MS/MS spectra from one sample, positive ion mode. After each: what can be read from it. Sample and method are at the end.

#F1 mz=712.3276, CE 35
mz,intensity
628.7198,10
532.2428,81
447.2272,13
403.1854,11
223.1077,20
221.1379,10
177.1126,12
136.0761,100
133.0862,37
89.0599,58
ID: Tentative composition C34H46N7O10+. Confidence 0.51. The spectrum may be mixed. Observed at 412 s.

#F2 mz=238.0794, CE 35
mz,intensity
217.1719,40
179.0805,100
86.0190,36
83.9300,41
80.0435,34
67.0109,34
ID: Tentative composition C8H13N3NaO4+. This ion alone may not settle the call. The spectrum may be mixed. Observed at 414 s.

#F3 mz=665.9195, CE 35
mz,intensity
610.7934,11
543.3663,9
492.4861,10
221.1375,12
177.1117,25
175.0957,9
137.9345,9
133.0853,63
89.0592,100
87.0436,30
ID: Not annotated. The spectrum may be mixed. Observed at 416 s.

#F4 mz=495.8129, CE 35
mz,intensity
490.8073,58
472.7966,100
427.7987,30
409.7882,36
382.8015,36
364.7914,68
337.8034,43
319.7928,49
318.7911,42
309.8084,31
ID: Reads as inorganic or metal-containing ion. Confidence 0.80. Observed at 409 s.

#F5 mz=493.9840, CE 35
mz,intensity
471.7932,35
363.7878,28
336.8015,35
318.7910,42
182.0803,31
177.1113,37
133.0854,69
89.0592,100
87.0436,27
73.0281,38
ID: No confident match or formula. The spectrum may be mixed. Observed at 416 s.

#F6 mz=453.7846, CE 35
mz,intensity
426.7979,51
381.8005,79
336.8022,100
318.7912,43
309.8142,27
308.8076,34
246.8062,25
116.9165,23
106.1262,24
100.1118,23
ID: Reads as inorganic or metal-containing ion. Confidence 0.65. Observed at 415 s.

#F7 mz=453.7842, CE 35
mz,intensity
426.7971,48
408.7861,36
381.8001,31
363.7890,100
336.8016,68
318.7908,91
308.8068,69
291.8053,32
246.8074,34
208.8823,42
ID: Reads as inorganic or metal-containing ion. Confidence 0.80. Observed at 409 s.

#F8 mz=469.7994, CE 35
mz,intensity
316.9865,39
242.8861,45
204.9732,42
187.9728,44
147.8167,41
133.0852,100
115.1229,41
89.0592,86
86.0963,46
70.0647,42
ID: Reads as inorganic or metal-containing ion. A better scan would help confirm this. Confidence 0.78. Observed at 409 s.

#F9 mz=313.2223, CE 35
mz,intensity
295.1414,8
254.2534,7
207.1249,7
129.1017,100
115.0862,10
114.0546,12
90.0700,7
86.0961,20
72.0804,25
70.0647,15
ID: Ranked ion formulas (unconfirmed): C15H29N4O3+ (score 0.67, explains 58%). Top candidate: [M+H]+ of C15H28N4O3. Assuming C15H29N4O3+: peaks explained: 129.1017 C6H13N2O+, 115.0862 C5H11N2O+, 114.0546 C5H8NO2+, 86.0961 C5H12N+, 72.0804 C4H10N+, 70.0647 C4H8N+. Observed at 418 s.

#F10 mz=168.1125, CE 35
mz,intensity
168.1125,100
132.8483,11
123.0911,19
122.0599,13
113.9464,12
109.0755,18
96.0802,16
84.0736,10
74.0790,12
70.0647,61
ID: Tentative composition C8H14N3O+. Confidence 0.90. Observed at 413 s.
Assigned peaks: 70.0647 C4H8N+ (C4H6N2O lost); 96.0802 C6H10N+ (C2H4N2O lost); 109.0755 C6H9N2+ (C2H5NO lost); 122.0599 C7H8NO+ (CH6N2 lost); 123.0911 C7H11N2+ (CH3NO lost); 168.1125 C8H14N3O+ (precursor)

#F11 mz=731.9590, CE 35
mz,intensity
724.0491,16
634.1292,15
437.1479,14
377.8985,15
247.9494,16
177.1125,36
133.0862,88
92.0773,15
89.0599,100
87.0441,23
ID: Unassigned. The spectrum may be mixed. Observed at 415 s.

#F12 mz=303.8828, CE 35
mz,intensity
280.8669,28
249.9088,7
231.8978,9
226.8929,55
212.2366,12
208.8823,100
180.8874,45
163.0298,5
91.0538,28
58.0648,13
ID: Reads as inorganic or metal-containing ion. Confidence 0.80. Observed at 407 s.

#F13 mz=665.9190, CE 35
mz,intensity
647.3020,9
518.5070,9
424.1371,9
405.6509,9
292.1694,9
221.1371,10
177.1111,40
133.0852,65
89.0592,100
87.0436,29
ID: Unassigned. The spectrum may be mixed. Observed at 410 s.

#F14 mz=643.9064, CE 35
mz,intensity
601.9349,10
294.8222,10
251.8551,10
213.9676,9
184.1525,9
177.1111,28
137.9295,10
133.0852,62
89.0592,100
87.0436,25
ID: Unassigned. The spectrum may be mixed. Observed at 415 s.

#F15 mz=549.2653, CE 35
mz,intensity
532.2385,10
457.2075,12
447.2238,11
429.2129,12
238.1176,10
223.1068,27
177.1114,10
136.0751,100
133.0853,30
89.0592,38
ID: Likely formula C25H36N6O8 ([M+H]+, ion C25H37N6O8+). Likely class: Polypeptides. Confidence 0.88. The spectrum may be mixed. Observed at 411 s.
Assigned peaks: 89.0592 C4H9O2+; 133.0853 C6H13O3+; 136.0751 C8H10NO+; 177.1114 C8H17O4+; 223.1068 C11H15N2O3+; 238.1176 C11H16N3O3+; 532.2385 C25H34N5O8+ (NH3 lost)

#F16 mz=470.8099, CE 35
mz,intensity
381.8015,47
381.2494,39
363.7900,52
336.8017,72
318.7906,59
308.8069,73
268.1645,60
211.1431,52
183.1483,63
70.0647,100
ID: Reads as inorganic or metal-containing ion. A better scan would help confirm this. Confidence 0.78. The spectrum may be mixed. Observed at 417 s.

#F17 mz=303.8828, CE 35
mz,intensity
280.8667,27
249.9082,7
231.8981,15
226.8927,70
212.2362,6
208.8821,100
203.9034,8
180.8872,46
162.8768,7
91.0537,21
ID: Reads as inorganic or metal-containing ion. Confidence 0.80. Observed at 411 s.

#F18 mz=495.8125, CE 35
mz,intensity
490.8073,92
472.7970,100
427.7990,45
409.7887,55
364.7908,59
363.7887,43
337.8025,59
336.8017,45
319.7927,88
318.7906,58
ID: Reads as inorganic or metal-containing ion. Confidence 0.80. Observed at 412 s.

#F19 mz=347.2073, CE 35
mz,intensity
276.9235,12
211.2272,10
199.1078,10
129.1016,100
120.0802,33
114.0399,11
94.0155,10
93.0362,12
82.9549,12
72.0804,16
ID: Unassigned. Observed at 414 s.

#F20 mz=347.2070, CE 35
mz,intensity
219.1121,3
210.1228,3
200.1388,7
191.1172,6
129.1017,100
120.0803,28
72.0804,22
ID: Ranked ion formulas (unconfirmed): C18H27N4O3+ (score 0.85, explains 93%). Top candidate: [M+H]+ of C18H26N4O3. Assuming C18H27N4O3+: peaks explained: 200.1388 C9H18N3O2+, 191.1172 C11H15N2O+, 129.1017 C6H13N2O+, 120.0803 C8H10N+, 72.0804 C4H10N+. Observed at 407 s.

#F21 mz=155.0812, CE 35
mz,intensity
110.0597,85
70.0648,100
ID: Likely formula C7H10N2O2 ([M+H]+, ion C7H11N2O2+). A better scan would help confirm this. Confidence 0.77. Observed at 408 s.
Assigned peaks: 70.0648 C4H8N+ (C3H3NO2 lost); 110.0597 C6H8NO+ (CH3NO lost)

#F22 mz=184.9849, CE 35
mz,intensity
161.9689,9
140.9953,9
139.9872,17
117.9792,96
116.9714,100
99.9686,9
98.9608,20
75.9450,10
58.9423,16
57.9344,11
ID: Reads as inorganic or metal-containing ion. Confidence 0.80. Observed at 413 s.

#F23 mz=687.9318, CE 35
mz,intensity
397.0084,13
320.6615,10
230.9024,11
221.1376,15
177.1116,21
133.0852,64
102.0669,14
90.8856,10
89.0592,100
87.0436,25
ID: Not annotated. The spectrum may be mixed. Observed at 410 s.

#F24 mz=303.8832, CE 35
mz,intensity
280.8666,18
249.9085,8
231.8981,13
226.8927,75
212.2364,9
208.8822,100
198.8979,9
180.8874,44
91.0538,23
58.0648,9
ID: Reads as inorganic or metal-containing ion. Confidence 0.80. Observed at 414 s.

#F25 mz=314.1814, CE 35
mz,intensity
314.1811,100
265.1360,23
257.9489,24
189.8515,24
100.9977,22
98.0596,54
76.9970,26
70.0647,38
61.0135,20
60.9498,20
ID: Likely formula C13H23N5O4 ([M+H]+, ion C13H24N5O4+). A better scan would help confirm this. Confidence 0.92. Observed at 406 s.
Chance of each structure for C13H23N5O4 [M+H]+: COC(=O)C(CCCN=C(N)N)NC(=O)C1CCCN1C=O (in silico), p=14%; other, p=86%
Assigned peaks: 70.0647 C4H8N+; 98.0596 C5H8NO+; 100.9977 C2HN2O3+; 314.1811 C13H24N5O4+ (precursor)

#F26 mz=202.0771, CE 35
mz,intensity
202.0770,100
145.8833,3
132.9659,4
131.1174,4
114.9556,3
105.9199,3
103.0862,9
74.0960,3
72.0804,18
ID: No confident match or formula. Observed at 413 s.

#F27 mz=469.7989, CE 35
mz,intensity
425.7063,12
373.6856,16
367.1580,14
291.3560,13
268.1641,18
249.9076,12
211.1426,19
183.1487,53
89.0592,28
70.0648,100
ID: Unknown. The spectrum may be mixed. Observed at 417 s.

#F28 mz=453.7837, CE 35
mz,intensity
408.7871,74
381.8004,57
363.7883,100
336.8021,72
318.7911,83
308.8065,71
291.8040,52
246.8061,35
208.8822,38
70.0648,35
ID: Reads as inorganic or metal-containing ion. Confidence 0.80. Observed at 412 s.

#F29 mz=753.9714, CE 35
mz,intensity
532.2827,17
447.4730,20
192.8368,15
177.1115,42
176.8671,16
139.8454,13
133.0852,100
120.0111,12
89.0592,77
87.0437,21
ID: Unknown. The spectrum may be mixed. Observed at 410 s.

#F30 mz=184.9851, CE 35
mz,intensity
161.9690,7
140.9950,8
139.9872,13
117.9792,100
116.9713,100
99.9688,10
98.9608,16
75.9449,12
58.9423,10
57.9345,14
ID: Reads as inorganic or metal-containing ion. Confidence 0.80. Observed at 410 s.

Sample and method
Organism or sample type: Homo sapiens
Acquired on: Obitrap ID-X Tribrid
Method: HILIC, positive ESI, metabolomics
Time: 834 days post-mortem
Material: tibial bone
Decomposition stage: Skeletonised
Clinical group: deceased body donor
Study: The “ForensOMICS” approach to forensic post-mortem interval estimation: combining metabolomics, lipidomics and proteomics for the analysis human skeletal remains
